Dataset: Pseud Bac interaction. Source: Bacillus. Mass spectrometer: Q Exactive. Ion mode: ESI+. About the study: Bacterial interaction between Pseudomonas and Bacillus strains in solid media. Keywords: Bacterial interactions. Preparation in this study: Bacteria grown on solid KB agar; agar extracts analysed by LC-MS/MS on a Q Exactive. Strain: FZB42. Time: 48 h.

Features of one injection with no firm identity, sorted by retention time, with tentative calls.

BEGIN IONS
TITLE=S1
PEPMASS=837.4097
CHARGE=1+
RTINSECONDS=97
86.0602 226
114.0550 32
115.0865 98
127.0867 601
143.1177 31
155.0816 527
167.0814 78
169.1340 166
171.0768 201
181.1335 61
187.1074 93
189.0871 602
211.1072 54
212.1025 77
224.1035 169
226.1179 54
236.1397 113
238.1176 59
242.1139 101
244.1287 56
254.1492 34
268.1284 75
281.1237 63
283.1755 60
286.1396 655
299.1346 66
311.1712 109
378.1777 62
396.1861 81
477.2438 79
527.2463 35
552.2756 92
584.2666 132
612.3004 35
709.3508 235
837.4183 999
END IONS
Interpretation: Fragments with one fitting formula: 169.1340 C9H17N2O+, 115.0865 C5H11N2O+, 86.0602 C4H8NO+. Formula: undetermined. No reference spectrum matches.

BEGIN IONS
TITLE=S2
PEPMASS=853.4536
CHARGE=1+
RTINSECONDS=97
86.0602 218 C4H8NO+
86.0966 58 C5H12N+
112.0871 36 C5H10N3+
115.0867 102 C5H11N2O+
116.0707 25 C5H10NO2+
127.0868 33
129.0659 17 C5H9N2O2+
131.0814 37 C5H11N2O2+
140.0821 56 C6H10N3O+
143.0817 119 C6H11N2O2+
155.0819 40
156.0772 17 C6H10N3O2+
158.0928 43 C6H12N3O2+
171.0766 381 C7H11N2O3+
175.1192 40 C6H15N4O2+
188.1032 131 C7H14N3O3+
212.1396 110 C10H18N3O2+
215.1151 29
228.0986 42
242.1129 22 C10H16N3O4+
255.1451 108
256.1657 75 C12H22N3O3+
269.1603 24
271.1405 69
272.1714 18 C11H22N5O3+
284.1606 31
285.1562 28
299.1349 48
312.1674 40
368.1943 17
382.2090 29
384.2255 21
408.1903 24
425.2142 185
442.2413 43
853.4538 999 C36H61N12O12+ precursor
END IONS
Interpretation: Ion formula probably C36H61N12O12+.

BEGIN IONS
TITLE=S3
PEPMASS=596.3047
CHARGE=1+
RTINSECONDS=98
86.0602 232 C4H8NO+
86.0966 523 C5H12N+
114.0549 29
127.0866 799
139.0501 23
142.0501 45 C6H8NO3+
143.0816 68 C6H11N2O2+
147.0766 38
155.0816 605
157.1337 66 C8H17N2O+
171.0765 190 C7H11N2O3+
183.1494 100 C10H19N2O+
185.1286 99 C9H17N2O2+
203.1027 65 C8H15N2O4+
211.1077 58 C10H15N2O3+
226.1189 55 C10H16N3O3+
240.1714 22
242.1139 27
242.1501 96 C11H20N3O3+
250.1546 21
254.1140 41
260.1241 785 C10H18N3O5+
268.1290 93 C12H18N3O4+
268.1649 37
286.1393 23
311.2068 64
325.1510 44
339.1656 22
339.2033 80
357.1772 999 C15H25N4O6+
396.1880 36
414.1985 509 C17H28N5O7+
485.2372 45
495.2219 24
509.2707 35
580.3083 37
END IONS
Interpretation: Likely formula C26H41N7O9 ([M+H]+, ion C26H42N7O9+). This scan alone may not settle the call.
Chance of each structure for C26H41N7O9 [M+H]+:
  CC(C)C(NC(=O)CN)C(=O)N1CCCC1C(=O)NCC(=O)N1CCCC1C(=O)N1CC(O)CC1C(=O)NCC(=O)O (in silico): 13%
  other: 87%

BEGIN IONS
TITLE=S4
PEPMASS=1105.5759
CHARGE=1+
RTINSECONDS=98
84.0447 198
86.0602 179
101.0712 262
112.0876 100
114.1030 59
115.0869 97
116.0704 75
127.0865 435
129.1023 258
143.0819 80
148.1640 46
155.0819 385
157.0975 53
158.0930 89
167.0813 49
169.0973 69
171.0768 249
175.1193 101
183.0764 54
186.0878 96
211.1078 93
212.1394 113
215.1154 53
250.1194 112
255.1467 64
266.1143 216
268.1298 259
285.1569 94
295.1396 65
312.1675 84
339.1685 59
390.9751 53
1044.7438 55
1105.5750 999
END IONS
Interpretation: Fragments with one fitting formula: 169.0973 C8H13N2O2+, 157.0975 C7H13N2O2+, 143.0819 C6H11N2O2+, 129.1023 C6H13N2O+, 116.0704 C5H10NO2+, 115.0869 C5H11N2O+, 101.0712 C4H9N2O+, 86.0602 C4H8NO+, 84.0447 C4H6NO+. Commonly read as 84.0447 (glutamate or glutamine fragment), though other structures fit. Formula: undetermined. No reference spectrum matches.

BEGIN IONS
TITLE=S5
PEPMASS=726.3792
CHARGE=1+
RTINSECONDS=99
86.0602 177 C4H8NO+
86.0967 90 C5H12N+
115.0870 44 C5H11N2O+
127.0865 101
129.0662 45 C5H9N2O2+
141.1023 254 C7H13N2O+
143.0819 95 C6H11N2O2+
155.0816 142
169.0973 354 C8H13N2O2+
171.0766 446 C7H11N2O3+
171.1133 104 C8H15N2O2+
183.0775 45 C8H11N2O3+
197.0929 49 C9H13N2O3+
198.1243 37
208.1087 22
218.1148 50 C9H12N7+
226.1186 127 C10H16N3O3+
228.0989 43
242.1507 21
268.1292 228 C12H18N3O4+
283.1415 44
311.1718 220
315.1660 378
339.1665 278
372.1888 65
396.1880 143
467.2245 23
485.2356 999 C20H33N6O8+
556.2724 94 C23H38N7O9+
580.3082 67 C26H42N7O8+
726.3795 393 C31H52N9O11+ precursor
END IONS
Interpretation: Likely formula C31H51N9O11 ([M+H]+, ion C31H52N9O11+). This scan alone may not settle the call.

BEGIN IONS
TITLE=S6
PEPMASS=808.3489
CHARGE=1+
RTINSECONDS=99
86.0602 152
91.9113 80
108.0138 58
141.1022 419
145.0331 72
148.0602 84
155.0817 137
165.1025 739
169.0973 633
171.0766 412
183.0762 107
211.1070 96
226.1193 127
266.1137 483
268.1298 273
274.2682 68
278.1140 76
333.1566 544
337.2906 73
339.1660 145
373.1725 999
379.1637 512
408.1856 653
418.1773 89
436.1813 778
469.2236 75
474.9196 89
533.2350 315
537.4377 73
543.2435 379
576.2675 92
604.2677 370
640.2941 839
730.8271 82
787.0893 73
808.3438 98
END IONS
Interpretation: Fragments with one fitting formula: 171.0766 C7H11N2O3+, 169.0973 C8H13N2O2+, 165.1025 C9H13N2O+, 86.0602 C4H8NO+. Formula: undetermined. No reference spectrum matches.

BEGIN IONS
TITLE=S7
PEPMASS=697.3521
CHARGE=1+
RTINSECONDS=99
86.0602 86 C4H8NO+
86.0967 62 C5H12N+
114.0550 48 C5H8NO2+
127.0866 318
142.0499 55 C6H8NO3+
143.0809 29
145.0609 36
155.0817 217
157.0978 45 C7H13N2O2+
163.0704 24
171.0763 130 C7H11N2O3+
171.1124 29
183.0765 23
183.1122 27
183.1491 43 C10H19N2O+
185.0924 79 C8H13N2O3+
211.1078 59 C10H15N2O3+
242.1139 47
250.1194 22
260.1243 296
268.1286 124 C12H18N3O4+
268.1643 27
299.1348 26
317.1465 60
325.1503 34
337.1497 43
353.2179 28
381.2133 34
410.2383 35
430.1937 309 C17H28N5O8+
438.2347 60
527.2464 999
535.2904 23
543.2786 24
584.2664 78 C24H38N7O10+
697.3524 411 C30H49N8O11+ precursor
END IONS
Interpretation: Likely formula C30H48N8O11 ([M+H]+, ion C30H49N8O11+). Class: Polypeptides.

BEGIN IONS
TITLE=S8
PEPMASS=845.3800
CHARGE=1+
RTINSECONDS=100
86.0601 227 C4H8NO+
91.9097 27
127.0508 35
127.0867 188
136.0764 27
143.0819 68 C6H11N2O2+
155.0815 330
167.0819 25
171.0764 214 C7H11N2O3+
187.1077 999 C8H15N2O3+
188.1040 43
193.0971 33
212.1029 69 C9H14N3O3+
226.1181 22
235.0713 71 C11H11N2O4+
240.0986 38
242.1135 20
244.1297 300
252.0995 22
252.1338 29
257.1253 88
285.1188 267
341.1825 784
342.1408 22
347.1720 34
382.1776 21
422.1689 99
439.1895 24
505.2101 29
595.2948 24
625.2961 263
659.2939 155 C32H43N4O11+
845.3826 114 C37H53N10O13+ precursor
END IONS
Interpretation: Likely formula C37H52N10O13 ([M+H]+, ion C37H53N10O13+).
Chance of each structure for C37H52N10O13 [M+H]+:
  CC(NC(=O)C1CCCN1C(=O)CNC(=O)C1CCCN1C(=O)C(CC(N)=O)NC(=O)CNC(=O)C1CC(O)CN1C(=O)C(Cc1ccc(O)cc1)NC(=O)CN)C(=O)O (in silico): 10%
  other: 90%
